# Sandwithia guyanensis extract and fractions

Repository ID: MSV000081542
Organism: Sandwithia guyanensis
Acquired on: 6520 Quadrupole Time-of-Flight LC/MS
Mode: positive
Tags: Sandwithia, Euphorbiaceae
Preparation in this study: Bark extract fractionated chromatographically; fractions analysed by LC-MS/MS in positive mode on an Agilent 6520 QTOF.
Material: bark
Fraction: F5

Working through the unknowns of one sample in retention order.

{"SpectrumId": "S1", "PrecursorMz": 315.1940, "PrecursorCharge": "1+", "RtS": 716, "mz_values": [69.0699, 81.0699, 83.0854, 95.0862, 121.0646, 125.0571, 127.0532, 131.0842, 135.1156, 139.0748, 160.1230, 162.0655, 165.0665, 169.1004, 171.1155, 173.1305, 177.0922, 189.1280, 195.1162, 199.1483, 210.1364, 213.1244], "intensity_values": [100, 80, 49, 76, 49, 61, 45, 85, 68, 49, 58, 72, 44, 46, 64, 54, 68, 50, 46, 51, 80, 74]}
The ion is C20H27O3+.

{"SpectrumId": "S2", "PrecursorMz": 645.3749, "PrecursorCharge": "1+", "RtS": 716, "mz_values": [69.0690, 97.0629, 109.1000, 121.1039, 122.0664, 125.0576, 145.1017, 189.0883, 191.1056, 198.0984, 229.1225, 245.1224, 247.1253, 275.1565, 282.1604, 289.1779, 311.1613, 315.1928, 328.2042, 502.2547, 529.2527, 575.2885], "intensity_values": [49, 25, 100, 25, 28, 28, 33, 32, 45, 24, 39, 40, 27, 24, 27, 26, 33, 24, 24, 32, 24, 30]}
Small ions: 145.1017 C11H13+.

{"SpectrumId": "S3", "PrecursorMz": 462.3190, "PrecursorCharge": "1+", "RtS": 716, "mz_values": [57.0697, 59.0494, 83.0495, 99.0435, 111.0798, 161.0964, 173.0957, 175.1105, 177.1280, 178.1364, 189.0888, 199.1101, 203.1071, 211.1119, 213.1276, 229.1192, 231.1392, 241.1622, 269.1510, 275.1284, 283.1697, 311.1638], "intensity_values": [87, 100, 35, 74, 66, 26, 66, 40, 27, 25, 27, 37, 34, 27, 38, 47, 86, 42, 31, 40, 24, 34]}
Ion formula probably C27H44NO5+.

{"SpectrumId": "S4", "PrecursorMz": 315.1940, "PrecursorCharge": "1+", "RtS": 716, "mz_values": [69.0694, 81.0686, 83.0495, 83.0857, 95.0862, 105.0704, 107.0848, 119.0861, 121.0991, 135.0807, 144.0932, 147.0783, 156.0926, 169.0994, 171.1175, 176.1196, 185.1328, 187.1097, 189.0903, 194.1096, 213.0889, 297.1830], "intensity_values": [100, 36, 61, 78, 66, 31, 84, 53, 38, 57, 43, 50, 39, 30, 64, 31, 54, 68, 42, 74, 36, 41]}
Peaks explained: 107.0848 C8H11+, 83.0857 C6H11+, 69.0694 C5H9+. Likely formula C20H26O3 ([M+H]+, ion C20H27O3+).
Structure candidates for C20H26O3 [M+H]+, most likely first: 4-Oxoretinoic acid, CC(C=CC1=C(C)C(=O)CCC1(C)C)=CC=CC(C)=CC(=O)O 45%; not listed 55%

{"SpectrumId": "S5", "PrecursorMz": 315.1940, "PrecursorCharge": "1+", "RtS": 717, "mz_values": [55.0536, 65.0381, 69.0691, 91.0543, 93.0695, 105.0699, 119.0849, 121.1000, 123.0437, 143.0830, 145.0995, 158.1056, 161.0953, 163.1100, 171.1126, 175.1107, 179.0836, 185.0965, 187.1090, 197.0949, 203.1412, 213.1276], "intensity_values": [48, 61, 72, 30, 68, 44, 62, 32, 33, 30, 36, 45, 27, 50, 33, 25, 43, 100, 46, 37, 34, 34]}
The ion is C20H27O3+.

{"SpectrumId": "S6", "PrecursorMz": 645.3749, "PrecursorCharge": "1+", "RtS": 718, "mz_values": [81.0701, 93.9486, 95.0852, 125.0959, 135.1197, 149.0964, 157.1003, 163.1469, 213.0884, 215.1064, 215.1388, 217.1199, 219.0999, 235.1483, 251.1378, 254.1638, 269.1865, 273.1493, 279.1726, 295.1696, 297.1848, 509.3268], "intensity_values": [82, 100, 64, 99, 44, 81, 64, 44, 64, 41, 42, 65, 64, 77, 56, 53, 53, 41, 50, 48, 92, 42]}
Small ions: 149.0964 C10H13O+, 95.0852 C7H11+, 81.0701 C6H9+.

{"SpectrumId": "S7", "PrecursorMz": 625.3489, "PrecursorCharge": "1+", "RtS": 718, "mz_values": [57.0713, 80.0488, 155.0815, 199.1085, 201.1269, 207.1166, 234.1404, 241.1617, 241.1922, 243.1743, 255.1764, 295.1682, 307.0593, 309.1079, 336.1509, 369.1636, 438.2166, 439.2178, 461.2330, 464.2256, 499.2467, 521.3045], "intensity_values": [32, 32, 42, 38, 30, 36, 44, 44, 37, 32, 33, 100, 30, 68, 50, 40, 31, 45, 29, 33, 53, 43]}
Small ions: 155.0815 C7H11N2O2+, 80.0488 C5H6N+.

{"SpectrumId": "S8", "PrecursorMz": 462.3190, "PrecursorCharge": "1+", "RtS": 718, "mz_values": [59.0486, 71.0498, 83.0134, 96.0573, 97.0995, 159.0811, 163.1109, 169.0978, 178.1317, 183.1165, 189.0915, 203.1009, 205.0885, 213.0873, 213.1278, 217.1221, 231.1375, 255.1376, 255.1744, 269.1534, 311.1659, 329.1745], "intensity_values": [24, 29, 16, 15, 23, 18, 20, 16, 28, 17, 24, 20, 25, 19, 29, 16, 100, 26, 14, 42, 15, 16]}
Ion formula probably C27H44NO5+.

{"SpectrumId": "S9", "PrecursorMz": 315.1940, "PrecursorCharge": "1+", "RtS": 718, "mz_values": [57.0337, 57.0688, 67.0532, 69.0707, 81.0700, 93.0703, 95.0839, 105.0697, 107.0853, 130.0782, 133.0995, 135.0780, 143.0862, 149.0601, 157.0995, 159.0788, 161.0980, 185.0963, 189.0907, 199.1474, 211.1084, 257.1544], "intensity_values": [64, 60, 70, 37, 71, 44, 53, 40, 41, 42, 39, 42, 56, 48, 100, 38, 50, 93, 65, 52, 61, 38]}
The ion is C20H27O3+.

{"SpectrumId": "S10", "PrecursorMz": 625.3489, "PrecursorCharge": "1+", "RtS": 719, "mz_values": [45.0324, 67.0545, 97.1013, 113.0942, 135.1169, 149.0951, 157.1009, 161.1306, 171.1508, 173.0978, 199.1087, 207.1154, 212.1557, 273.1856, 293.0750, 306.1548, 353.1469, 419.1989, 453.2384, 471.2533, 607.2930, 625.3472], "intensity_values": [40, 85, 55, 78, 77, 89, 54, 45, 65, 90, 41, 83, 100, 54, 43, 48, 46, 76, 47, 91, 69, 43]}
Small ions: 135.1169 C10H15+, 97.1013 C7H13+, 67.0545 C5H7+.

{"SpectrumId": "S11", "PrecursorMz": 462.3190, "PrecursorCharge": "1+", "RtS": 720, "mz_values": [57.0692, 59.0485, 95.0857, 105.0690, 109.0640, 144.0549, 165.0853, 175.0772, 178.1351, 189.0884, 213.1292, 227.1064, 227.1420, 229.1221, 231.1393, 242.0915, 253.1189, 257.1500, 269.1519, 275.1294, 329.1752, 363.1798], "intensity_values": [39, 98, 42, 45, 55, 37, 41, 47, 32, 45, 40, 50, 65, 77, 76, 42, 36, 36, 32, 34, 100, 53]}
Ion formula probably C27H44NO5+.

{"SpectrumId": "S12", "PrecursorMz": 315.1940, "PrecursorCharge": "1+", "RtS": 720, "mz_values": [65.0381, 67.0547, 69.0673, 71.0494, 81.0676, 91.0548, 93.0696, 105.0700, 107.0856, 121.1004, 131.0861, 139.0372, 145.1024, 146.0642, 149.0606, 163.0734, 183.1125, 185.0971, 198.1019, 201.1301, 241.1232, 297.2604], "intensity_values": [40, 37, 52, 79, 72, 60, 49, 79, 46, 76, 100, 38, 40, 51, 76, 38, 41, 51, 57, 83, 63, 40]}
Assigned ions: 149.0606 C9H9O2+, 131.0861 C10H11+, 105.0700 C8H9+, 71.0494 C4H7O+. The ion is C20H27O3+.

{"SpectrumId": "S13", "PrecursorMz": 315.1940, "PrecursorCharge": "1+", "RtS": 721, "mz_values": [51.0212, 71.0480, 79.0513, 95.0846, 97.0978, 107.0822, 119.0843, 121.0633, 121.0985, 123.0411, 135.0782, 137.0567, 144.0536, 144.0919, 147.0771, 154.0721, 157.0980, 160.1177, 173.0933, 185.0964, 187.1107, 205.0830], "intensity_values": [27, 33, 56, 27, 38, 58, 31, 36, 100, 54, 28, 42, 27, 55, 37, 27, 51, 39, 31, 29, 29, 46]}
The ion is C20H27O3+. Much of the strong signal is not assigned to this ion.

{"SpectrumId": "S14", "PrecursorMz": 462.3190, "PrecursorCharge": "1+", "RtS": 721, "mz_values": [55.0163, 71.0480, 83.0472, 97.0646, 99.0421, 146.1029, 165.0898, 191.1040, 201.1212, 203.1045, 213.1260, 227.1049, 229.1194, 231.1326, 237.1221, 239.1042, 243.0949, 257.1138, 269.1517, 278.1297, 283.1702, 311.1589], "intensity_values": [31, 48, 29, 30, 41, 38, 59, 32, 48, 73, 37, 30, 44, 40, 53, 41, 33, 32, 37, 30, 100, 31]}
Ion formula probably C27H44NO5+. This scan alone may not settle the call. Much of the strong signal is not assigned to this ion.

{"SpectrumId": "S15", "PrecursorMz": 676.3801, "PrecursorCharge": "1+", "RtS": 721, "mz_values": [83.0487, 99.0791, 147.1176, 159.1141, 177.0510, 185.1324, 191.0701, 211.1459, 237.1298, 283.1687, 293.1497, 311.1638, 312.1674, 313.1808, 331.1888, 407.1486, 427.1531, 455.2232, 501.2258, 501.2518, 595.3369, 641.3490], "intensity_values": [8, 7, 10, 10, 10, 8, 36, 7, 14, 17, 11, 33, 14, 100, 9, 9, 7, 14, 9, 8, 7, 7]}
Small ions: 147.1176 C11H15+. Formula candidates: C32H58N3O10S+, score 0.09.

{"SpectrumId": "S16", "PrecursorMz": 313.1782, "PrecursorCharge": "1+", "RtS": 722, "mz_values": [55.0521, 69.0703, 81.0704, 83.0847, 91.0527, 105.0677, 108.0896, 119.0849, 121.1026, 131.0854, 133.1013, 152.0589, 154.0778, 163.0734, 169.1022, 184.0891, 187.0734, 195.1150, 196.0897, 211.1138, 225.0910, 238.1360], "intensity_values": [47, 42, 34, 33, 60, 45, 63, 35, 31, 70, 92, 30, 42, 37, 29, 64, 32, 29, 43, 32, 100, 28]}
The ion is C20H25O3+.

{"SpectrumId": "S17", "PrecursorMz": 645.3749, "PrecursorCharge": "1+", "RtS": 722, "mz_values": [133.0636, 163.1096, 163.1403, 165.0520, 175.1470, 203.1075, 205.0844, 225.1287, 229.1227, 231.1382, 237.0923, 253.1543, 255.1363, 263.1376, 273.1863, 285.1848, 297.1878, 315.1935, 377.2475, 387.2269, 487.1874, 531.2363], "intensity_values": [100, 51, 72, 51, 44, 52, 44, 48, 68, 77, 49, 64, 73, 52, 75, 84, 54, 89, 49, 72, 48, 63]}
Not annotated.

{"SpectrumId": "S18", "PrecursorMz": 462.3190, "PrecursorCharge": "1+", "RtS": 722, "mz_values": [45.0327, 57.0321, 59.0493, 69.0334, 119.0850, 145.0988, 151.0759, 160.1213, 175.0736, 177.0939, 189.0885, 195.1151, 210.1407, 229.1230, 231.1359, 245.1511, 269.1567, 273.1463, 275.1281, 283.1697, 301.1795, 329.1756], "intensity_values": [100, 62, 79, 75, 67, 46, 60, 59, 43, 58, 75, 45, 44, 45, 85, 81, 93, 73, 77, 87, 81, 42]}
Ion formula probably C27H44NO5+.

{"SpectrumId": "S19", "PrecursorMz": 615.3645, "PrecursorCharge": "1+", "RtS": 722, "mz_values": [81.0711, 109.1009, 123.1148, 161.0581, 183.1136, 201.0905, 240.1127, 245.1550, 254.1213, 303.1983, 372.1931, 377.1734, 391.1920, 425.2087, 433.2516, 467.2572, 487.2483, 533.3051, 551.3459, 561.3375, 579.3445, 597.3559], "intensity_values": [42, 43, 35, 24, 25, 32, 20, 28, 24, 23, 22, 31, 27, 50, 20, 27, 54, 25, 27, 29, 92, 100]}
Neutral losses: H2O to 597.3559, 2 H2O to 579.3445, 3 H2O to 561.3375. Small ions: 109.1009 C8H13+.

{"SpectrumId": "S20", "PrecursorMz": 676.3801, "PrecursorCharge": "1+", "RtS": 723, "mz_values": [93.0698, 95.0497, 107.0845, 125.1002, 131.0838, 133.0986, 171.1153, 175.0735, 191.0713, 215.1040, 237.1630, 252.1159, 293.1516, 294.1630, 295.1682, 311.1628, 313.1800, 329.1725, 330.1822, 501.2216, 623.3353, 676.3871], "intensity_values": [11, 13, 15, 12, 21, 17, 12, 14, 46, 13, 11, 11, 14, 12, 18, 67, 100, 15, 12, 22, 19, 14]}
Small ions: 95.0497 C6H7O+, 93.0698 C7H9+.

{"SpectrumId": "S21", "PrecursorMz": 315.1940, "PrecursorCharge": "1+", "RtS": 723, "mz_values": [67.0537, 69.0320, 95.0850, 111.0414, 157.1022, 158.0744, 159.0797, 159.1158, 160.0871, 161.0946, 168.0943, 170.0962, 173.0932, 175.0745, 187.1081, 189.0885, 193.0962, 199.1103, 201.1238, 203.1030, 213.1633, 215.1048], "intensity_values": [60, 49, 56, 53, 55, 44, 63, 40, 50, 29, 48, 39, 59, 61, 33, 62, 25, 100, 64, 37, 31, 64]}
The ion is C20H27O3+.

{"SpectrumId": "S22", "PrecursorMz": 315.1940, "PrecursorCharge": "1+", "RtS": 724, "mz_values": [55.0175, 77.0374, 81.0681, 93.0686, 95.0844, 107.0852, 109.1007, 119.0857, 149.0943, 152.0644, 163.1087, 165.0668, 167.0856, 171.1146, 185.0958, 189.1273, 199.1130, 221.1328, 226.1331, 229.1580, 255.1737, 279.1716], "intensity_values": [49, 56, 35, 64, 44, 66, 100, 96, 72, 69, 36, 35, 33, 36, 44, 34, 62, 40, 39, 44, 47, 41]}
Neutral losses: C2H4O2 to 255.1737. The ion is C20H27O3+.
